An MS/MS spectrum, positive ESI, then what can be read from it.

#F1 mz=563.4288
over 20%: 365.2664 379.2827 563.4285 [C32H60NaO6+ precursor] | 5 to 20%: 265.2536 366.2707 380.2865 561.3973 | up to 5%: 149.0455 149.1314 [C11H17+] 167.1433 [C11H19O+] 177.1638 [C13H21+] 247.2431 268.2654 326.9657 341.0204 344.9774 359.0301 360.0288 367.2653 415.0385
What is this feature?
Ion C32H60NaO6+, likely [M+Na]+ of C32H60O6; structure open. A better scan would help confirm this. Confidence 0.72. It comes off at 6.6 min.

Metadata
Mass spectrometer: maXis
Run details: method: LC-MS/MS, maXis Q-ToF, positive mode; material: synthetic acyl ester mixture with fatty acid C5:0; run type: standard
Data set: Synthetic mixtures of acyl esters
Keywords: acyl esters, lipid
